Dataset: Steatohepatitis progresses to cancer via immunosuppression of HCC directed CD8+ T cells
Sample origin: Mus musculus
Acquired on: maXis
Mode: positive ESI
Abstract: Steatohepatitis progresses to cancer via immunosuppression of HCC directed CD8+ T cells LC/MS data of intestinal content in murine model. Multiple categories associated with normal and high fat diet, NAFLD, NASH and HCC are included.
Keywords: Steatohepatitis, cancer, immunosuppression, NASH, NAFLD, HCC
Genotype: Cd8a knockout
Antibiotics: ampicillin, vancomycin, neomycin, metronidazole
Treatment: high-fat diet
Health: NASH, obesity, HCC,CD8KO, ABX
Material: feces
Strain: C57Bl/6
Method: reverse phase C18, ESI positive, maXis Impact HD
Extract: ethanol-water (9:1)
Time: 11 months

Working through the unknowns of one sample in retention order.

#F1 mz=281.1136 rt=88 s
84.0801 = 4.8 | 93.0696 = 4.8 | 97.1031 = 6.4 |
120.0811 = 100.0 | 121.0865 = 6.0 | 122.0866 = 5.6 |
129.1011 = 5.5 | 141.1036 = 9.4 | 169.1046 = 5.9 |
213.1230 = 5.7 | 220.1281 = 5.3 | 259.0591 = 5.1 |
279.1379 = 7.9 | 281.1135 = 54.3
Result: Best ion formula, uncertain: C13H17N2O5+. This scan alone may not settle the call.
Candidates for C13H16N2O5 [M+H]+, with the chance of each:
- H-phe-asp-oh, NC(Cc1ccccc1)C(=O)NC(CC(=O)O)C(=O)O 25%
- Asp-Phe, NC(CC(=O)O)C(=O)NC(Cc1ccccc1)C(=O)O 7%
- other 68%

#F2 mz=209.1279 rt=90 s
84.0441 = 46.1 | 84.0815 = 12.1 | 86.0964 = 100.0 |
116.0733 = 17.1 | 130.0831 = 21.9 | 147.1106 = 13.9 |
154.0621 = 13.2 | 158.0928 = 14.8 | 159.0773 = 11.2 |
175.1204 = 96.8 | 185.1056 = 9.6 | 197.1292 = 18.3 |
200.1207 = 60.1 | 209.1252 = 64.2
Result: Best ion formula, uncertain: C9H18N2NaO2+. This ion alone may not settle the call.

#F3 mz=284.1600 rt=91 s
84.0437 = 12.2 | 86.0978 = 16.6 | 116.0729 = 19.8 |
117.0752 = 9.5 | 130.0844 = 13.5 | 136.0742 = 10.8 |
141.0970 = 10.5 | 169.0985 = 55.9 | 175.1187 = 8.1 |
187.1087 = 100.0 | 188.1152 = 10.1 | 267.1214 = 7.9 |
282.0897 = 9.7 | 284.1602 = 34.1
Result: C13H22N3O4+; most likely C13H21N3O4 as [M+H]+. No structure assigned.
Candidates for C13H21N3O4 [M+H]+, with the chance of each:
- Pro-Ala-Pro, CC(NC(=O)C1CCCN1)C(=O)N1CCCC1C(=O)O 11%
- other 89%

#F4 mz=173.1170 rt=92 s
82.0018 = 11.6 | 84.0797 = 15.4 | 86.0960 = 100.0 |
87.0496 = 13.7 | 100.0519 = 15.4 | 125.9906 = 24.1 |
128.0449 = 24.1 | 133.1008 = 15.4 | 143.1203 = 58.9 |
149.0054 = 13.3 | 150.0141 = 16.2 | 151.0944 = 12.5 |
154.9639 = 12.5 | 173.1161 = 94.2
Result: No confident match or formula.

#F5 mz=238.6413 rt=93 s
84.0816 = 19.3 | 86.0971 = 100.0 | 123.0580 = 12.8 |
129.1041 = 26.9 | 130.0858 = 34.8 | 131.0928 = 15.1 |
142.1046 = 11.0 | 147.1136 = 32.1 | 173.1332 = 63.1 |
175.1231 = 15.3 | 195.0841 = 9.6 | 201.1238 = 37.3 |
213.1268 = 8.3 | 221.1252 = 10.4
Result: No confident match or formula.

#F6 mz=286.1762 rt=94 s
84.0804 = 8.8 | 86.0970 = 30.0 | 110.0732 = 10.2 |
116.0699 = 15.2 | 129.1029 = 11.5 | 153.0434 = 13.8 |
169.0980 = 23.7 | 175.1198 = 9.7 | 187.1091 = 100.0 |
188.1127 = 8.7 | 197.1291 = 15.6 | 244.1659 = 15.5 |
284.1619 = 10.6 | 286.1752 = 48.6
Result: Losses from the precursor: C2H2O to 244.1659. C13H24N3O4+; most likely C13H23N3O4 as [M+H]+. No structure assigned. This scan alone may not settle the call.
Candidates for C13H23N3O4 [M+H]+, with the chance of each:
- Ala-Pro-Val, CC(N)C(=O)N1CCCC1C(=O)NC(C(=O)O)C(C)C 47%
- other 53%

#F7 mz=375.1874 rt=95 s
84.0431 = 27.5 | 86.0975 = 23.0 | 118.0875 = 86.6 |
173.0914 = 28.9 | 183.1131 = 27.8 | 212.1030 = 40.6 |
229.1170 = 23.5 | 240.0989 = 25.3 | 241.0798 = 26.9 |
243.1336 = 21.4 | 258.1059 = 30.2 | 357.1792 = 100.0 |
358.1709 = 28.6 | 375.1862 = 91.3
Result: Losses from the precursor: H2O to 357.1792. C15H27N4O7+; most likely C15H26N4O7 as [M+H]+. No structure assigned. This scan alone may not settle the call.
Candidates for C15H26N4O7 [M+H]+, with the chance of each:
- Gln-Glu-Val, CC(C)C(NC(=O)C(CCC(=O)O)NC(=O)C(N)CCC(N)=O)C(=O)O 31%
- Glu-Gln-Val, CC(C)C(NC(=O)C(CCC(N)=O)NC(=O)C(N)CCC(=O)O)C(=O)O 8%
- other 61%

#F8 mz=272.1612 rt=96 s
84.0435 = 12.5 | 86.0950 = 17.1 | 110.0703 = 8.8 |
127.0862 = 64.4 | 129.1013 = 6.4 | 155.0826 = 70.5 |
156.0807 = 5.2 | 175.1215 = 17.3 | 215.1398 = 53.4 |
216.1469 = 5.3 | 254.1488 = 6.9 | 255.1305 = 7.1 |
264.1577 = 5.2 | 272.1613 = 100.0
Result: [M+H]+ of C12H21N3O4; a weak lead is Gly-Pro-Val, CC(C)C(NC(=O)C1CCCN1C(=O)CN)C(=O)O or something close to it.
Candidates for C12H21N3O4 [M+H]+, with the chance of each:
- Gly-Pro-Val, CC(C)C(NC(=O)C1CCCN1C(=O)CN)C(=O)O 58%
- other 42%

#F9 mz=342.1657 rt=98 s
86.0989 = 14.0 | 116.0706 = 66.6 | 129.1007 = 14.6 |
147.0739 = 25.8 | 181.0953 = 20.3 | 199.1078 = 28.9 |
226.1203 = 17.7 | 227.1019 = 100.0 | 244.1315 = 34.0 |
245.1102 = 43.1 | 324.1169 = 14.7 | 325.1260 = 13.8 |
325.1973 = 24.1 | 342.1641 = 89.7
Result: Best ion formula, uncertain: C15H24N3O6+.
Candidates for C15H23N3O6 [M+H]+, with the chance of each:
- Pro-Glu-Pro, O=C(O)CCC(NC(=O)C1CCCN1)C(=O)N1CCCC1C(=O)O 10%
- CC(O)C(NC(=O)C1CCCN1C=O)C(=O)N1CCCC1C(=O)O (in silico) 3%
- CC(C(=O)O)C(NC(=O)C1CCCN1)C(=O)N1CCCC1C(=O)O (in silico) 3%
- other 84%

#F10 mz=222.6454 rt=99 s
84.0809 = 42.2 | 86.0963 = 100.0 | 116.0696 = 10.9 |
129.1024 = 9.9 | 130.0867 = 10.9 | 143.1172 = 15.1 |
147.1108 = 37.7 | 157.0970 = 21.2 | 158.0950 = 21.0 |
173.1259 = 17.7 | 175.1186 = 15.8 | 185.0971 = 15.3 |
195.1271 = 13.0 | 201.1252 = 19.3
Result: No annotation.

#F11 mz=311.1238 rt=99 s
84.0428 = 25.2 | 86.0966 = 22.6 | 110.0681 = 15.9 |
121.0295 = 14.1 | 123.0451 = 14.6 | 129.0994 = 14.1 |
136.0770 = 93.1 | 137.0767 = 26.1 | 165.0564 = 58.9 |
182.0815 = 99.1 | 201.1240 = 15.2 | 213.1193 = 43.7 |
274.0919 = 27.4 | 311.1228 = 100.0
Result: Losses from the precursor: C5H7NO3 to 182.0815. [M+H]+ of C14H18N2O6, probably Glutamyltyrosine, NC(CCC(=O)NC(Cc1ccc(O)cc1)C(=O)O)C(=O)O. Class: Carboxylic acids and derivatives.
Candidates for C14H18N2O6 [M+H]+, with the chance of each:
- Glutamyltyrosine, NC(CCC(=O)NC(Cc1ccc(O)cc1)C(=O)O)C(=O)O 79%
- other 21%

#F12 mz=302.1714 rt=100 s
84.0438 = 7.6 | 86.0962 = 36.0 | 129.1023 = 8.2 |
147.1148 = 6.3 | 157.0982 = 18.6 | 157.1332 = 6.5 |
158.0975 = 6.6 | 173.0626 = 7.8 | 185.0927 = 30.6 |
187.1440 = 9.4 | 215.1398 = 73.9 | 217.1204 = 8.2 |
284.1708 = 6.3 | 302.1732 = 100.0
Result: C13H24N3O5+; most likely C13H23N3O5 as [M+H]+. No structure assigned.

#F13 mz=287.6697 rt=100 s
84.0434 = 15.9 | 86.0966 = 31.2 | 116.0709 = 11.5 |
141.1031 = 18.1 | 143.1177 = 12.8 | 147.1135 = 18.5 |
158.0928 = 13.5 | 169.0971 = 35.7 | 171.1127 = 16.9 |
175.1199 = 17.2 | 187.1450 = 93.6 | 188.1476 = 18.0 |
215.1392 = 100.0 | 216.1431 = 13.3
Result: Low-mass fragments fit 86.0966 C5H12N+.

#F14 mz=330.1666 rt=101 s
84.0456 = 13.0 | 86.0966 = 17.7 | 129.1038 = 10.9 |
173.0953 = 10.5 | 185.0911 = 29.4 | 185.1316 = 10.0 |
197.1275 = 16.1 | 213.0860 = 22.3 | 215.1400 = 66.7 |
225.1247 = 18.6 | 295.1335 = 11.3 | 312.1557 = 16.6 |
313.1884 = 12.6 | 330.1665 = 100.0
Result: Losses from the precursor: H2O to 312.1557. Best ion formula, uncertain: C17H25NNaO4+. This scan alone may not settle the call.

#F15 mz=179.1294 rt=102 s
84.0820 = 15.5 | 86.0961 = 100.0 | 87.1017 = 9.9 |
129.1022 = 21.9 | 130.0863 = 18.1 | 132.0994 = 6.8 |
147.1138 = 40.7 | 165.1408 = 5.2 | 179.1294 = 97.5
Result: Low-mass fragments fit 86.0961 C5H12N+, 84.0820 C5H10N+.
